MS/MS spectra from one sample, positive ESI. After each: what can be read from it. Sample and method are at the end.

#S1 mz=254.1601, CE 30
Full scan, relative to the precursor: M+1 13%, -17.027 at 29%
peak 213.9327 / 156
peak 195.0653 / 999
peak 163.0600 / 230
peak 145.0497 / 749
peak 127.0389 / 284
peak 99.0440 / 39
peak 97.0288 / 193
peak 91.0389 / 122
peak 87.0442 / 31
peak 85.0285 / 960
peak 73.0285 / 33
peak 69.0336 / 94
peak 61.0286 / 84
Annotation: Ion C10H24NO6+, likely [M+NH4]+ of C10H20O6; structure open. Much of the strong signal is not assigned to this ion. Retention 2.5 min.

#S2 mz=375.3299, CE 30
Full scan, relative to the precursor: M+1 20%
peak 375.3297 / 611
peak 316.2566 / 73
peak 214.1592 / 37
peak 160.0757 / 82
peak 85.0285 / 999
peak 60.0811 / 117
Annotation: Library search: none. No formula scored well. By mass alone: 85.0285 C4H5O2+, 60.0811 C3H10N+. Retention 2.6 min.

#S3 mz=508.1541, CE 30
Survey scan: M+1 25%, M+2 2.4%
peak 508.1541 / 194 (C26H26N3O6S+ (precursor))
peak 346.1010 / 999 (C20H16N3OS+)
peak 331.0777 / 31
Annotation: Best ion formula, uncertain: C26H26N3O6S+. Retention 2.8 min.

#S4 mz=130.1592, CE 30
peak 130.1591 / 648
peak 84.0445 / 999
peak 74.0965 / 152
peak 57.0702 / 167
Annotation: Composition C8H20N+; not identified further. The spectrum may be mixed. Retention 2.5 min.

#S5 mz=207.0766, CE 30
peak 190.0500 / 264 (C10H8NO3+ (loss of NH3))
peak 189.1275 / 48
peak 175.0392 / 362
peak 165.1277 / 58
peak 162.0551 / 999 (C9H8NO2+ (loss of CH3NO))
peak 149.0963 / 50
peak 147.1170 / 38
peak 147.0443 / 170 (C9H7O2+ (loss of CH4N2O))
peak 119.0493 / 153 (C8H7O+ (loss of C2H4N2O2))
peak 107.0857 / 68 (C8H11+ (loss of C2N2O3))
peak 91.0544 / 52 (C7H7+)
Annotation: Ion C10H11N2O3+, likely [M+H]+ of C10H10N2O3; structure open. The spectrum may be mixed. Retention 2.7 min.
Chance of each structure for C10H10N2O3 [M+H]+: 2-amino-2-(5-hydroxy-1H-indol-3-yl)acetic acid, NC(C(=O)O)c1c[nH]c2ccc(O)cc12 0.06 | Caroxazone, NC(=O)CN1Cc2ccccc2OC1=O 0.04 | not listed 0.90

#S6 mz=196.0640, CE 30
peak 196.0641 / 999 (C6H14NO4S+ (precursor))
peak 100.0757 / 84 (C5H10NO+ methylene-morpholinium)
peak 95.0854 / 60
peak 84.0443 / 62 (C4H6NO+)
peak 81.0700 / 63 (C6H9+)
Annotation: Likely MES, O=S(=O)(O)CCN1CCOCC1 (C6H13NO4S, [M+H]+). The spectrum may be mixed. Retention 2.7 min.
Chance of each structure for C6H13NO4S [M+H]+: MES, O=S(=O)(O)CCN1CCOCC1 0.75 | not listed 0.25

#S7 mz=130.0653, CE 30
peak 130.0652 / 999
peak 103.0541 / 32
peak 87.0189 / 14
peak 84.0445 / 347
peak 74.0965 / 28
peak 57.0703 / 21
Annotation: Best ion formula, uncertain: C9H8N+. This scan alone may not settle the call. The spectrum may be mixed. Retention 2.6 min.

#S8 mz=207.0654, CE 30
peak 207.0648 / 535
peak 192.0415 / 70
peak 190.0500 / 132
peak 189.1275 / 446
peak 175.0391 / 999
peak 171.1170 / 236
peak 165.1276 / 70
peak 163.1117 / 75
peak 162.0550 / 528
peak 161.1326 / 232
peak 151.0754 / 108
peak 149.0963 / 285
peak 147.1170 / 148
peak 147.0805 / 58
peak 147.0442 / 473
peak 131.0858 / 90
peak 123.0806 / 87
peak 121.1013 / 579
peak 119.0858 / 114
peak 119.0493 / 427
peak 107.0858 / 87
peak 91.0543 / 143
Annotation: [M+H-H2O]+ of C11H12O5; probably Sinapic acid, COc1cc(C=CC(=O)O)cc(OC)c1O or a near isomer. The spectrum may be mixed. Retention 2.8 min.

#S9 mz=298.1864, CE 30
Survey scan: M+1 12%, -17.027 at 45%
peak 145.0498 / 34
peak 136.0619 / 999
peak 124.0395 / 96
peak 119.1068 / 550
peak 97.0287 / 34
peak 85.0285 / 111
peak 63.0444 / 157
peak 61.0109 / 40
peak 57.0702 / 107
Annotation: Ion C12H28NO7+, likely [M+NH4]+ of C12H24O7; structure open. Retention 2.8 min.

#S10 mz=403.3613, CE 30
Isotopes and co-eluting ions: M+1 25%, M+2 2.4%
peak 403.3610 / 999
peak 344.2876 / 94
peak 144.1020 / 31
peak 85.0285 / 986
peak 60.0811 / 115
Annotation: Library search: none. No formula scored well. By mass alone: 85.0285 C4H5O2+, 60.0811 C3H10N+. Retention 2.6 min.

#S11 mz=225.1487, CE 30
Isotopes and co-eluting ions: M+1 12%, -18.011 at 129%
peak 225.1477 / 845 (C13H21O3+ (precursor))
peak 208.0608 / 904
peak 207.1374 / 782 (C13H19O2+ (loss of H2O))
peak 207.0767 / 527
peak 189.1276 / 442 (C13H17O+ (loss of 2 H2O))
peak 183.1381 / 753 (C11H19O2+ (loss of C2H2O))
peak 179.1433 / 360 (C12H19O+ (loss of CH2O2))
peak 167.1071 / 338 (C10H15O2+ (loss of C3H6O))
peak 165.1270 / 445 (C11H17O+ (loss of C2H4O2))
peak 165.0913 / 999 (C10H13O2+ (loss of C3H8O))
peak 164.0708 / 827
peak 150.0553 / 345
peak 149.0963 / 431 (C10H13O+ (loss of C3H8O2))
peak 147.1169 / 352 (C11H15+ (loss of C2H6O3))
peak 139.9148 / 787
peak 137.0961 / 426 (C9H13O+ (loss of C4H8O2))
peak 123.0807 / 676 (C8H11O+)
peak 121.1015 / 546 (C9H13+)
peak 107.0855 / 481 (C8H11+)
peak 99.0442 / 651 (C5H7O2+)
peak 97.0650 / 404 (C6H9O+)
peak 96.9953 / 532
Annotation: Ion C13H21O3+, likely [M+H]+ of C13H20O3; structure open. Retention 2.6 min.

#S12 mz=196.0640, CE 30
peak 196.0641 / 999 (C6H14NO4S+ (precursor))
peak 100.0757 / 79 (C5H10NO+ (loss of CH4O3S))
peak 95.0857 / 88
peak 84.0445 / 81 (C4H6NO+)
peak 81.0700 / 70 (C6H9+)
Annotation: Best ion formula, uncertain: C6H14NO4S+. The spectrum may be mixed. Retention 2.5 min.

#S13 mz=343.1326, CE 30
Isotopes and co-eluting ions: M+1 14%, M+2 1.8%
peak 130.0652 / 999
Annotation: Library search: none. Tentative formulas, best first: C15H23N2O5S+ (score 0.76, explains 79%). The first would be C15H22N2O5S as [M+H]+. By mass alone: 130.0652 C9H8N+. Retention 2.7 min.

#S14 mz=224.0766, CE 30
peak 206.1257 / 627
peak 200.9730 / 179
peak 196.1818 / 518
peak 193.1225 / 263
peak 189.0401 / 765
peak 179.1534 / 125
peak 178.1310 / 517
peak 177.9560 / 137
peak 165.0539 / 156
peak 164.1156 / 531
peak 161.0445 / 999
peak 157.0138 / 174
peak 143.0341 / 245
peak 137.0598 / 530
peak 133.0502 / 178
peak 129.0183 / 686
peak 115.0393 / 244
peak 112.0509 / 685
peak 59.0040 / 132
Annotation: Composition C7H14NO7+; not identified further. This scan alone may not settle the call. Retention 2.7 min.

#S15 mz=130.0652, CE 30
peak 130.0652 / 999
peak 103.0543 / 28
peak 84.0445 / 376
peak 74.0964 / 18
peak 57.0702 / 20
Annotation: Best ion formula, uncertain: C9H8N+. This scan alone may not settle the call. The spectrum may be mixed. Retention 2.7 min.

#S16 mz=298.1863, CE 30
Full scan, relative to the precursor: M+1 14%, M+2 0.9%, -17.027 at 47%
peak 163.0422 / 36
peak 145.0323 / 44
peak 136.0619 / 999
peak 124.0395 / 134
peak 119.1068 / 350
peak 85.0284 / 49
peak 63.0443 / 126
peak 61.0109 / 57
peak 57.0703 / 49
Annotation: Ion C12H28NO7+, likely [M+NH4]+ of C12H24O7; structure open. Retention 2.6 min.

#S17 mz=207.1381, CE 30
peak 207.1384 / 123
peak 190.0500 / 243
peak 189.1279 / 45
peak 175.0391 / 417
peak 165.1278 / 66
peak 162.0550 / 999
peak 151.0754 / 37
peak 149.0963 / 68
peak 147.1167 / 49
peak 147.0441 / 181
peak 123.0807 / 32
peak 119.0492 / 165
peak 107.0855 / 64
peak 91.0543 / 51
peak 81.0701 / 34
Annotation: Composition C13H19O2+; not identified further. Much of the strong signal is not assigned to this ion. The spectrum may be mixed. Retention 2.6 min.

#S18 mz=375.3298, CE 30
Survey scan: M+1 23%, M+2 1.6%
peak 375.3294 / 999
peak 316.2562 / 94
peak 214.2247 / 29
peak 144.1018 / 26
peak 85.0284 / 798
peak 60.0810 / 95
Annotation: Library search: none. No formula scored well. Mass differences fit C3H9N to 316.2562. By mass alone: 85.0284 C4H5O2+, 60.0810 C3H10N+. Retention 2.6 min.

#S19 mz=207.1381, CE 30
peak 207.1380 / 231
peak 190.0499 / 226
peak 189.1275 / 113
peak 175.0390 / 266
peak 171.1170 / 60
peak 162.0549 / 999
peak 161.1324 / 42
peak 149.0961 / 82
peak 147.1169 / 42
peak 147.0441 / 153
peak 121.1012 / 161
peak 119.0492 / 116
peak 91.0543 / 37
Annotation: Composition C13H19O2+; not identified further. Much of the strong signal is not assigned to this ion. The spectrum may be mixed. Retention 2.7 min.

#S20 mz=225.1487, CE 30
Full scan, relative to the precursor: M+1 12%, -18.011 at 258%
peak 225.1500 / 151 (C13H21O3+ (precursor))
peak 208.0611 / 123
peak 207.1373 / 443 (C13H19O2+ (loss of H2O))
peak 207.0641 / 999
peak 192.0411 / 150
peak 189.1277 / 315 (C13H17O+ (loss of 2 H2O))
peak 175.0390 / 806
peak 164.0707 / 169
peak 161.1326 / 175 (C12H17+ (loss of CH2O2 + H2O))
peak 149.0962 / 559 (C10H13O+ (loss of C3H8O2))
peak 147.1169 / 170 (C11H15+ (loss of C2H6O3))
peak 147.0438 / 254
peak 139.9146 / 308
peak 137.1320 / 167 (C10H17+ (loss of C3H4O3))
peak 137.0964 / 137 (C9H13O+ (loss of C4H8O2))
peak 123.0808 / 159 (C8H11O+)
peak 121.1014 / 459 (C9H13+)
peak 119.0858 / 133 (C9H11+)
peak 119.0491 / 229 (C8H7O+)
peak 107.0855 / 164 (C8H11+)
peak 99.0441 / 538 (C5H7O2+)
peak 96.9953 / 232
Annotation: Composition C13H21O3+; not identified further. Retention 2.7 min.

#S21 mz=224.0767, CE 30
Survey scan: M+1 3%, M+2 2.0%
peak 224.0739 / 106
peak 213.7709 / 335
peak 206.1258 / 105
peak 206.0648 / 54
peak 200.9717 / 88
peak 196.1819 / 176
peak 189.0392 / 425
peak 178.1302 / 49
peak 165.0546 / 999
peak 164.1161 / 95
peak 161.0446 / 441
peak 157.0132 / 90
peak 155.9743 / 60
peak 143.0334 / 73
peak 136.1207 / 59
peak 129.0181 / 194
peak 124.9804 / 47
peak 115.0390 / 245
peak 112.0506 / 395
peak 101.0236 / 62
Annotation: Best ion formula, uncertain: C7H14NO7+. Retention 2.7 min.

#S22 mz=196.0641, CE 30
peak 196.0642 / 999 (C6H14NO4S+ (precursor))
peak 100.0758 / 80 (C5H10NO+ methylene-morpholinium)
peak 95.0855 / 70
peak 84.0445 / 72 (C4H6NO+)
peak 81.0699 / 57 (C6H9+)
Annotation: Likely MES, O=S(=O)(O)CCN1CCOCC1 (C6H13NO4S, [M+H]+). The spectrum may be mixed. Retention 2.8 min.
Chance of each structure for C6H13NO4S [M+H]+: MES, O=S(=O)(O)CCN1CCOCC1 0.75 | not listed 0.25

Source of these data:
Organism or sample type: Arabidopsis thaliana
Acquired on: Thermo Q Exactive HF hybrid Orbitrap
This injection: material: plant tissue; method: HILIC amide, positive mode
Dataset: Arabidopsis Nit1 knockout metabolomics
Repository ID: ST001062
